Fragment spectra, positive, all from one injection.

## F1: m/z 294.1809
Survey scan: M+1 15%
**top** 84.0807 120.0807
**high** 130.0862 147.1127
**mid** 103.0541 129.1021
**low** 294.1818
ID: Likely phenylalanyllysine, NCCCCC(NC(=O)C(N)Cc1ccccc1)C(=O)O or a close isomer (C15H23N3O3, [M+H]+). Class: Carboxylic acids and derivatives. (p = 0.75). Observed at 10.7 min. Energy setting: 50.
Possible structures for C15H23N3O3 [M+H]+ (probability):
phenylalanyllysine, NCCCCC(NC(=O)C(N)Cc1ccccc1)C(=O)O: 75%
Lysylphenylalanine, NCCCCC(N)C(=O)NC(Cc1ccccc1)C(=O)O: 3%
other: 22%
Annotated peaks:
84.0807: C5H10N+
103.0541: C8H7+ loss of C7H17N3O3
120.0807: C8H10N+ loss of C7H14N2O3
129.1021: C6H13N2O+ loss of C9H11NO2
130.0862: C6H12NO2+ loss of C9H12N2O
147.1127: C6H15N2O2+ loss of C9H9NO
294.1818: C15H24N3O3+ precursor

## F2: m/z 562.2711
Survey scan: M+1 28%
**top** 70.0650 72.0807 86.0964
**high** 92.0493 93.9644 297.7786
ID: Composition C23H40N5O11+; not identified further. Class: Carboxylic acids and derivatives. A better scan would help confirm this. (p = 0.97). Observed at 10.7 min. Energy setting: 50.
Annotated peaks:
70.0650: C4H8N+
72.0807: C4H10N+
86.0964: C5H12N+
92.0493: C6H6N+

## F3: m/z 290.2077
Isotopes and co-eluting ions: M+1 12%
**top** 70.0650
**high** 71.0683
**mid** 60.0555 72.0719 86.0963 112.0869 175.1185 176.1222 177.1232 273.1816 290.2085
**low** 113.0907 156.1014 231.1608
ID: Losses from the precursor: NH3 to 273.1816. Fragments with one fitting formula: 112.0869 C5H10N3+, 86.0963 C5H12N+, 70.0650 C4H8N+. Observed at 10.7 min. Energy setting: 50.

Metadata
Source: Escherichia coli
Mass spectrometer: Thermo Orbitrap Exploris 240
Treatment: untreated growth control
Time: 0 h
Material: culture supernatant
Strain: clinical isolate
Study: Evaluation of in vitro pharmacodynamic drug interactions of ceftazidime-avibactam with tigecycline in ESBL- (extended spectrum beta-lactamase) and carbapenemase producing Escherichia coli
